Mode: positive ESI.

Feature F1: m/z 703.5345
703.5359 = 100 = C38H76N2O7P+ (precursor); 699.9785 = 2; 663.4684 = 1; 337.1093 = 1; 223.1253 = 1; 194.1139 = 1; 185.0838 = 1; 184.0750 = 22 = C12H10NO+; 133.0850 = 2; 122.1017 = 2
ID: Best ion formula, uncertain: C38H76N2O7P+. A better scan would help confirm this. (p = 0.75). Observed at 9.3 min.

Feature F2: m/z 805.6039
805.6046 = 100 = C43H86N2O9P+ (precursor); 735.4982 = 3; 622.4777 = 3; 616.3386 = 3; 605.5715 = 4; 531.3977 = 3; 184.0726 = 25 = C5H15NO4P+; 174.1245 = 3; 133.0860 = 3; 127.0003 = 3
ID: Best ion formula, uncertain: C43H86N2O9P+. Observed at 9.4 min.

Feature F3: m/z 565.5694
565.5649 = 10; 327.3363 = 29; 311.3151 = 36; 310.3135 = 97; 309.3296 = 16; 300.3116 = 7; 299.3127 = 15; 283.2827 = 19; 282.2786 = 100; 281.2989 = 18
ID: Best ion formula, uncertain: C36H73N2O2+. A better scan would help confirm this. Observed at 9.5 min.

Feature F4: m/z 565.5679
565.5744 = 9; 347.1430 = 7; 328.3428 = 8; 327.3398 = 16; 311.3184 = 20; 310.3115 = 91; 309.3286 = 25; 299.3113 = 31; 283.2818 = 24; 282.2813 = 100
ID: Best ion formula, uncertain: C36H73N2O2+. A better scan would help confirm this. Observed at 9.5 min.

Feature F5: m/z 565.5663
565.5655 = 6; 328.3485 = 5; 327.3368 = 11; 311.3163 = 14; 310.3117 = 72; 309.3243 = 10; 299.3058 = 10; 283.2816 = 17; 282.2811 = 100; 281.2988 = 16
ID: Best ion formula, uncertain: C36H73N2O2+. The call may need more than this one scan. Observed at 9.6 min.

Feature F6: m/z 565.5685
565.5729 = 8 = C36H73N2O2+ (precursor); 328.3398 = 6; 327.3396 = 14; 311.3148 = 27; 310.3115 = 100 = C20H40NO+; 309.3275 = 16 = C20H41N2+; 299.3066 = 18 = C18H39N2O+; 283.2827 = 11; 282.2812 = 83; 281.2951 = 14 = C18H37N2+
ID: Best ion formula, uncertain: C36H73N2O2+. The call may need more than this one scan. (p = 0.61). Observed at 9.6 min.
Possible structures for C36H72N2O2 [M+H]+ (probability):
N-[2-(hexadecanoylamino)ethyl]octadecanamide, CCCCCCCCCCCCCCCCCC(=O)NCCNC(=O)CCCCCCCCCCCCCCC, p=0.08
CCCCCCCCCCCCCCCC(=O)NCCN(CC)C(=O)CCCCCCCCCCCCCCC (in silico), p=0.04
not listed, p=0.88

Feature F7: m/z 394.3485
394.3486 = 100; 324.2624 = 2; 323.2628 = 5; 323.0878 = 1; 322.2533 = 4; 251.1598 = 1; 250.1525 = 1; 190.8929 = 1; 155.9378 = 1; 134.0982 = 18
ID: Composition C28H44N+; not identified further. A better scan would help confirm this. Observed at 9.9 min.

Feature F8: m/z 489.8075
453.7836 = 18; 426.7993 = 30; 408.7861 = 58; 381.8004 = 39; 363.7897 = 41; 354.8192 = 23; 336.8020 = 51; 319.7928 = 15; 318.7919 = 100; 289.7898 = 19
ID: Reads as inorganic or metal-containing ion. (p = 0.80). Observed at 12.1 min.

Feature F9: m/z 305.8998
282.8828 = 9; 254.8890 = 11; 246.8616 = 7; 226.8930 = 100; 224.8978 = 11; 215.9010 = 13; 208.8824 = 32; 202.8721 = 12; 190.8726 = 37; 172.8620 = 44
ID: Reads as inorganic or metal-containing ion. (p = 0.80). Observed at 12.3 min.

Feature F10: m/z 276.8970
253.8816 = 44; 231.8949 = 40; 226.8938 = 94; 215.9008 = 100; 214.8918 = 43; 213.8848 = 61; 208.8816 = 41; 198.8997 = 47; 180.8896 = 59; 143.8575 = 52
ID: Reads as inorganic or metal-containing ion. (p = 0.80). Observed at 12.4 min.

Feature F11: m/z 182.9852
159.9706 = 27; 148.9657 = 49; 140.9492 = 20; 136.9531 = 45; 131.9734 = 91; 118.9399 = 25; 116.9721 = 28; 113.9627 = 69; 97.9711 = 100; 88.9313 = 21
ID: Reads as inorganic or metal-containing ion. (p = 0.80). Observed at 12.4 min.

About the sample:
Species: Homo sapiens
MS platform: maXis
Extract: methanol-water (4:1)
Clinical group: healthy
Method: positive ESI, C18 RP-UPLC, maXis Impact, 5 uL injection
Material: breast milk
